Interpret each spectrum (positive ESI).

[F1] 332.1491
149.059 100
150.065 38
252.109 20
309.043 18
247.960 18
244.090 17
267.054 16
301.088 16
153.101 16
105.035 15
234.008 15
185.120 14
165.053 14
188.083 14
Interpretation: Tentative composition C18H22NO5+. This scan alone may not settle the call. Some main peaks are unassigned, so the spectrum may be mixed. Retention time: 127 s.

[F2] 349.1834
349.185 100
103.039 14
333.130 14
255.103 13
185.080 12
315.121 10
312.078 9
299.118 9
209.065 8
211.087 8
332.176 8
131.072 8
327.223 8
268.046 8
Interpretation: Tentative composition C14H30NaO8+. This ion alone may not settle the call. Retention time: 155 s.

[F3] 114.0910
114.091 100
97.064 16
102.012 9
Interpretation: Tentative composition C6H12NO+. This scan alone may not settle the call. (p = 0.86). Retention time: 127 s.

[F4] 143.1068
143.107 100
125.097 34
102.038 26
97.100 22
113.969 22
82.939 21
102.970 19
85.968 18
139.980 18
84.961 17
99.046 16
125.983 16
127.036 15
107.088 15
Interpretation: Peaks explained: 125.097 C8H13O+, 97.100 C7H13+. The ion is C8H15O2+. Retention time: 128 s.

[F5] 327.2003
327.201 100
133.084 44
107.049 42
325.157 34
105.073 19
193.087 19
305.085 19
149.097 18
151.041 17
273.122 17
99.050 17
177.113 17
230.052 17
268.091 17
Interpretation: Tentative composition C14H31O8+. This scan alone may not settle the call. Some main peaks are unassigned, so the spectrum may be mixed. Retention time: 151 s.

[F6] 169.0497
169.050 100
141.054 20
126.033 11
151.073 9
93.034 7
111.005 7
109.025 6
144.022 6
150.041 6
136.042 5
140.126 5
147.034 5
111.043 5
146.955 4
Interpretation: Fragments: 141.054 C7H9O3+, 93.034 C6H5O+. Tentative composition C8H9O4+. Retention time: 136 s.

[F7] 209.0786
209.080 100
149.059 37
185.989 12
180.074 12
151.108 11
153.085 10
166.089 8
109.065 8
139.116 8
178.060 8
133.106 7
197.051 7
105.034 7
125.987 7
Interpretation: Unknown. Retention time: 159 s.

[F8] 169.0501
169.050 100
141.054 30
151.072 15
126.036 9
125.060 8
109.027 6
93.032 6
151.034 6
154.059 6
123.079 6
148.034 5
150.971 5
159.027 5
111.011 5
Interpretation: Fragment formulas: 141.054 C7H9O3+, 125.060 C7H9O2+, 109.027 C6H5O2+. The ion is C8H9O4+. Retention time: 139 s.

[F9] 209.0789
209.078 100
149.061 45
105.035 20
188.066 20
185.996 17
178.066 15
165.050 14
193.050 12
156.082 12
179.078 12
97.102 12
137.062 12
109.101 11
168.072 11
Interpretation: Fragments: 149.061 C9H9O2+, 105.035 C7H5O+, 97.102 C7H13+. Tentative composition C9H14NaO4+. Retention time: 156 s.

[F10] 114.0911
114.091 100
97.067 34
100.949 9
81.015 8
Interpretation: Tentative composition C6H12NO+. This scan alone may not settle the call. Retention time: 125 s.

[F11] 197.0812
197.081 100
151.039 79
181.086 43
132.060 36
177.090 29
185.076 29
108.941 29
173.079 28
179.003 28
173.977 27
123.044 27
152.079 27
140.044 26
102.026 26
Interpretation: Peaks explained: 151.039 C8H7O3+, 123.044 C7H7O2+. The ion is C10H13O4+. Some main peaks are unassigned, so the spectrum may be mixed. Retention time: 149 s.

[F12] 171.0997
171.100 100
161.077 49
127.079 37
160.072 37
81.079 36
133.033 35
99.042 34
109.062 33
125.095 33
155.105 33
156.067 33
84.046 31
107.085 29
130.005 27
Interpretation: Unassigned. Retention time: 146 s.

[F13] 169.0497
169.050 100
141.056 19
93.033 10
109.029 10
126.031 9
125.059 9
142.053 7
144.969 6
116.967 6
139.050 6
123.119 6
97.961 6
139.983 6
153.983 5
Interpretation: Peaks explained: 141.056 C7H9O3+, 125.059 C7H9O2+, 109.029 C6H5O2+, 93.033 C6H5O+. Tentative composition C8H9O4+. Retention time: 131 s.

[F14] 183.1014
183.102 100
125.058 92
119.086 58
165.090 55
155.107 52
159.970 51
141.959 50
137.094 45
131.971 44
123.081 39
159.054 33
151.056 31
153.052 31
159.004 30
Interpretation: Assigned ions: 165.090 C10H13O2+, 155.107 C9H15O2+, 123.081 C8H11O+, 119.086 C9H11+. The ion is C10H15O3+. Some main peaks are unassigned, so the spectrum may be mixed. Retention time: 141 s.

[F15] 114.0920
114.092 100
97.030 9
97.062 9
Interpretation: Tentative composition C6H12NO+. Retention time: 128 s.

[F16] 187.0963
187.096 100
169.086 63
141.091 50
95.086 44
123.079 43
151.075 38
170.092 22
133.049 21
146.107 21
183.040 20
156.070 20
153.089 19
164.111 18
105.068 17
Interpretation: Peaks explained: 169.086 C9H13O3+, 141.091 C8H13O2+. The ion is C9H15O4+. Some main peaks are unassigned, so the spectrum may be mixed. Retention time: 155 s.

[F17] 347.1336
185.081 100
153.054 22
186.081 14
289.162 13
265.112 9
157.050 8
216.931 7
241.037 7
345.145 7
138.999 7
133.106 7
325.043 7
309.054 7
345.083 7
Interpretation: Fragments: 185.081 C9H13O4+, 157.050 C7H9O4+, 153.054 C8H9O3+. Tentative composition C15H23O9+. (p = 0.54). Retention time: 139 s.

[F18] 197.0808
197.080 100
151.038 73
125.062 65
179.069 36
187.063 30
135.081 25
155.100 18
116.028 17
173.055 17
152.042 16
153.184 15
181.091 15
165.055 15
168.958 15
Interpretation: Fragment formulas: 179.069 C10H11O3+, 165.055 C9H9O3+, 135.081 C9H11O+. The ion is C10H13O4+. Some main peaks are unassigned, so the spectrum may be mixed. Retention time: 148 s.

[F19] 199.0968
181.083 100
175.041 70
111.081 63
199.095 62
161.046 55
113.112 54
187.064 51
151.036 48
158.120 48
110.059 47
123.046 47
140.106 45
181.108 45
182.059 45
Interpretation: Tentative composition C10H15O4+. Some main peaks are unassigned, so the spectrum may be mixed. Retention time: 141 s.

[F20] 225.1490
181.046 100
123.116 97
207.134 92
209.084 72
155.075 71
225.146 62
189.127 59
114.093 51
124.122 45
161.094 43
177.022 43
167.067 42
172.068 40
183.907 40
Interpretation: Assigned ions: 189.127 C13H17O+, 123.116 C9H15+. Tentative composition C13H21O3+. Some main peaks are unassigned, so the spectrum may be mixed. Retention time: 157 s.

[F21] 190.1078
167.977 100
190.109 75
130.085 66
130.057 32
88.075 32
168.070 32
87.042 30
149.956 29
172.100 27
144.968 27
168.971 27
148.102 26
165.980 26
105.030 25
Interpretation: Tentative composition C8H16NO4+. Some main peaks are unassigned, so the spectrum may be mixed. Retention time: 134 s.

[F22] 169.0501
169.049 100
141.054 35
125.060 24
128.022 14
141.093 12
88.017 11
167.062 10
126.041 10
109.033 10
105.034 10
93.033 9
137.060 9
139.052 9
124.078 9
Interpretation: Fragments: 141.054 C7H9O3+, 125.060 C7H9O2+, 105.034 C7H5O+. Tentative composition C8H9O4+. Retention time: 140 s.

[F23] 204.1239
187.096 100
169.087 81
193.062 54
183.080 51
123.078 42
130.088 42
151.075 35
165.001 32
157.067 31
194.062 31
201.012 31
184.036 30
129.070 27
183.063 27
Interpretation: Main product ions: 187.096 C9H15O4+, 169.087 C9H13O3+, 151.075 C9H11O2+. Tentative composition C9H18NO4+. Some main peaks are unassigned, so the spectrum may be mixed. Retention time: 149 s.

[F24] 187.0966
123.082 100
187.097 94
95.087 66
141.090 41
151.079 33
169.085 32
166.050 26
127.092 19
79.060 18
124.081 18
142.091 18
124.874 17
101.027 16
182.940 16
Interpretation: Fragment formulas: 169.085 C9H13O3+, 141.090 C8H13O2+, 123.082 C8H11O+, 95.087 C7H11+. The ion is C9H15O4+. Retention time: 157 s.

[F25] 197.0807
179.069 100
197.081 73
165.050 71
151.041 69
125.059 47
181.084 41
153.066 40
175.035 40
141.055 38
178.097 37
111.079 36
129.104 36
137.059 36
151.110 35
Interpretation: Precursor loses H2O to 179.069, C2H4O2 to 137.059, C3H2O3 to 111.079. Retention time: 142 s.

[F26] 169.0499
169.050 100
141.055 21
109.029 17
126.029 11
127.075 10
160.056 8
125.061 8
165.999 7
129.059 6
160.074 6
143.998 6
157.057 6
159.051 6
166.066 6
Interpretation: Fragments: 141.055 C7H9O3+, 109.029 C6H5O2+. Tentative composition C8H9O4+. Retention time: 138 s.

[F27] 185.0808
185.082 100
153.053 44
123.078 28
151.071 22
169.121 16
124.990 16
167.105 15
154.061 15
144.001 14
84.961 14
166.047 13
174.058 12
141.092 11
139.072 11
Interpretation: Tentative composition C9H13O4+. Some main peaks are unassigned, so the spectrum may be mixed. Retention time: 149 s.

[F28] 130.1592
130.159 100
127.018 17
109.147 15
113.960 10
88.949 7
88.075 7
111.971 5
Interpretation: Tentative composition C8H20N+. Retention time: 131 s.

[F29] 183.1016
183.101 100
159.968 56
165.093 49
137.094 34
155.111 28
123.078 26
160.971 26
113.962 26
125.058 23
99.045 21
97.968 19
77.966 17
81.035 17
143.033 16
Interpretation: Peaks explained: 99.045 C5H7O2+, 81.035 C5H5O+. Tentative composition C10H15O3+. Some main peaks are unassigned, so the spectrum may be mixed. Retention time: 138 s.

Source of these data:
Species: Homo sapiens
Acquired on: maXis (Bruker Daltonics maXis series)
Preparation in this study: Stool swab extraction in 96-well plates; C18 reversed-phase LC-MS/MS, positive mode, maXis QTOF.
Sample: material: human stool
Data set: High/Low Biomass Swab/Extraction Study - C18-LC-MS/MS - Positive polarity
Keywords: HighBiomass, LowBiomass
